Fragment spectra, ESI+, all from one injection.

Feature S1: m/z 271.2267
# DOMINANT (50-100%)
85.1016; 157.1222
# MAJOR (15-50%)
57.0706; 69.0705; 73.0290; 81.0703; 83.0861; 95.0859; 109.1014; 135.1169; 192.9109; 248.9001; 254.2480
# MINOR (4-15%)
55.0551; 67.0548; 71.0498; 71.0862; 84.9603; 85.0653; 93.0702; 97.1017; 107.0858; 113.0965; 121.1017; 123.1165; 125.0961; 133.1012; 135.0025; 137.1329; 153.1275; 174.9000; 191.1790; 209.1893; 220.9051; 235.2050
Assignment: Best ion formula, uncertain: C16H31O3+. Estimated probability 0.63. It comes off at 341 s.
Annotated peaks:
  55.0551: C4H7+
  57.0706: C4H9+
  67.0548: C5H7+
  69.0705: C5H9+
  71.0498: C4H7O+
  71.0862: C5H11+
  73.0290: C3H5O2+ (loss of C13H26O)
  81.0703: C6H9+ (loss of C10H22O3)
  83.0861: C6H11+ (loss of C10H20O3)
  85.0653: C5H9O+ (loss of C11H22O2)
  85.1016: C6H13+ (loss of C10H18O3)
  93.0702: C7H9+ (loss of C9H22O3)
  95.0859: C7H11+ (loss of C9H20O3)
  97.1017: C7H13+ (loss of C9H18O3)
  107.0858: C8H11+ (loss of C8H20O3)
  109.1014: C8H13+ (loss of C8H18O3)
  113.0965: C7H13O+ (loss of C9H18O2)
  121.1017: C9H13+ (loss of C7H18O3)
  123.1165: C9H15+ (loss of C7H16O3)
  125.0961: C8H13O+ (loss of C8H18O2)
  133.1012: C10H13+ (loss of C6H18O3)
  135.1169: C10H15+ (loss of C6H16O3)
  137.1329: C10H17+ (loss of C6H14O3)
  153.1275: C10H17O+ (loss of C6H14O2)
  157.1222: C9H17O2+ (loss of C7H14O)
  191.1790: C14H23+ (loss of C2H8O3)

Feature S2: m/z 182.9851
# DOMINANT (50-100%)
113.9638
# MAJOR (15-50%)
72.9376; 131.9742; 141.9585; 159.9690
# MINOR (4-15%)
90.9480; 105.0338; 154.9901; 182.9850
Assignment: Reads as inorganic or metal-containing ion. Estimated probability 0.80. It comes off at 339 s.

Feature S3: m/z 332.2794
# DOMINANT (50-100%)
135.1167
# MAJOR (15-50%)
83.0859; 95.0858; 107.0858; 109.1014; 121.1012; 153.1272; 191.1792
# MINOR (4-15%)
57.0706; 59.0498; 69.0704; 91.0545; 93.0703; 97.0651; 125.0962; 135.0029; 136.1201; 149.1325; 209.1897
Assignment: C18H38NO4+; most likely C18H34O4 as [M+NH4]+. No structure assigned. Estimated probability 0.89. It comes off at 342 s.
Possible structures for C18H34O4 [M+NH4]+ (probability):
  CC(C)CC(C)(C#CC(C)(CC(C)C)OCCO)OCCO: 15%
  other: 85%
Annotated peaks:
  57.0706: C4H9+
  59.0498: C3H7O+
  69.0704: C5H9+
  83.0859: C6H11+
  91.0545: C7H7+
  93.0703: C7H9+
  95.0858: C7H11+
  97.0651: C6H9O+
  107.0858: C8H11+
  109.1014: C8H13+
  121.1012: C9H13+
  125.0962: C8H13O+
  135.1167: C10H15+ (loss of C8H23NO4)
  149.1325: C11H17+ (loss of C7H21NO4)
  153.1272: C10H17O+ (loss of C8H21NO3)

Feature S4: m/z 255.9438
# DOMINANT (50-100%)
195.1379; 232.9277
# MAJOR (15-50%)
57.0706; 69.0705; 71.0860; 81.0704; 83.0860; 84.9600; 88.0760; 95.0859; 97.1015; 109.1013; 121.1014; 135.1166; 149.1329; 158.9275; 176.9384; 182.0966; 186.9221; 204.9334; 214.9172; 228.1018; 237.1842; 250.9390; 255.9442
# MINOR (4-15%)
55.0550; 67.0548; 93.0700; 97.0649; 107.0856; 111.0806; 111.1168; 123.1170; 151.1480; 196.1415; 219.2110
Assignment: Unknown. It comes off at 338 s.

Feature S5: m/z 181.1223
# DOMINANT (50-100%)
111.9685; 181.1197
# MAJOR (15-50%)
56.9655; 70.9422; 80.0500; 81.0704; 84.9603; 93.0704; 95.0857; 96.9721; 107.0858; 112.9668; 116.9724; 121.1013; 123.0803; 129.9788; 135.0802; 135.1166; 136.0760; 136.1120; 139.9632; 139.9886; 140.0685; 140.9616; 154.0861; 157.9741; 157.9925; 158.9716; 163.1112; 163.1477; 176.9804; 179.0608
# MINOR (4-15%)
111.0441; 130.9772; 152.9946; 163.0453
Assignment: C11H17O2+; most likely C11H16O2 as [M+H]+. No structure assigned. Some main peaks are unassigned, so the spectrum may be mixed. It comes off at 340 s.

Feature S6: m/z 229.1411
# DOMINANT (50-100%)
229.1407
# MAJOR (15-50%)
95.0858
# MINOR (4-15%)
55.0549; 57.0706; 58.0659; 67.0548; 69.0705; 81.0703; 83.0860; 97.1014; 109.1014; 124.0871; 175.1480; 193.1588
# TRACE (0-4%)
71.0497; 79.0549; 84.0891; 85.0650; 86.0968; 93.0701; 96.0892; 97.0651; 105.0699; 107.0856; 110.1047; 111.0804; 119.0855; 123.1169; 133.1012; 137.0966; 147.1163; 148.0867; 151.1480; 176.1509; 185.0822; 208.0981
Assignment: Best ion formula, uncertain: C10H22NaO4+. The call may need more than this one scan. Estimated probability 0.73. It comes off at 342 s.
Annotated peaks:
  55.0549: C4H7+ (loss of C6H15NaO4)
  57.0706: C4H9+ (loss of C6H13NaO4)
  67.0548: C5H7+ (loss of C5H15NaO4)
  69.0705: C5H9+ (loss of C5H13NaO4)
  71.0497: C4H7O+ (loss of C6H15NaO3)
  79.0549: C6H7+ (loss of C4H15NaO4)
  81.0703: C6H9+ (loss of C4H13NaO4)
  83.0860: C6H11+ (loss of C4H11NaO4)
  85.0650: C5H9O+ (loss of C5H13NaO3)
  93.0701: C7H9+ (loss of C3H13NaO4)
  95.0858: C7H11+ (loss of C3H11NaO4)
  97.0651: C6H9O+ (loss of C4H13NaO3)
  97.1014: C7H13+ (loss of C3H9NaO4)
  105.0699: C8H9+ (loss of C2H13NaO4)
  107.0856: C8H11+ (loss of C2H11NaO4)
  109.1014: C8H13+ (loss of C2H9NaO4)
  111.0804: C7H11O+ (loss of C3H11NaO3)
  119.0855: C9H11+ (loss of CH11NaO4)
  123.1169: C9H15+ (loss of CH7NaO4)
  133.1012: C10H13+ (loss of H9NaO4)
  137.0966: C9H13O+ (loss of CH9NaO3)
  229.1407: precursor

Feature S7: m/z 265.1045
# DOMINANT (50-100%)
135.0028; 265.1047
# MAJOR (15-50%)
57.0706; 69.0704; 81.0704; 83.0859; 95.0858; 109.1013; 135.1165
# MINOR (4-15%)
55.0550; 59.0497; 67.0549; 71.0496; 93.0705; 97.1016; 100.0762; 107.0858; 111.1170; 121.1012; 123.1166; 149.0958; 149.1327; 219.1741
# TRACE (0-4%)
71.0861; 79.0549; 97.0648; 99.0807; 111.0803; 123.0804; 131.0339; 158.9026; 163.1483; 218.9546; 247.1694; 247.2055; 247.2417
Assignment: Small ions: 135.1165 C10H15+, 123.1166 C9H15+, 123.0804 C8H11O+, 121.1012 C9H13+, 111.1170 C8H15+, 111.0803 C7H11O+, 109.1013 C8H13+, 107.0858 C8H11+, 100.0762 C5H10NO+, 99.0807 C6H11O+, 97.1016 C7H13+, 97.0648 C6H9O+, 95.0858 C7H11+, 93.0705 C7H9+, 83.0859 C6H11+, 81.0704 C6H9+, 79.0549 C6H7+, 71.0861 C5H11+, 71.0496 C4H7O+, 69.0704 C5H9+, 67.0549 C5H7+, 59.0497 C3H7O+. It comes off at 340 s.

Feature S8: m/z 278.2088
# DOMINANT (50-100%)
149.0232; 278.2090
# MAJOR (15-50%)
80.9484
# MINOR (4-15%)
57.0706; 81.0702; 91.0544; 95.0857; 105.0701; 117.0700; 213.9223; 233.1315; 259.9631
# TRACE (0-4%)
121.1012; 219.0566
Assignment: Ion formula C15H29NNaO2+; adduct and structure open. Another ion of the same compound would help confirm this. It comes off at 338 s.

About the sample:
Mass spectrometer: Q Exactive
Study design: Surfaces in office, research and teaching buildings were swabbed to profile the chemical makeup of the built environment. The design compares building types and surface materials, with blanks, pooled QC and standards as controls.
Run type: standard
Method: C18 positive ESI Q Exactive Plus
Data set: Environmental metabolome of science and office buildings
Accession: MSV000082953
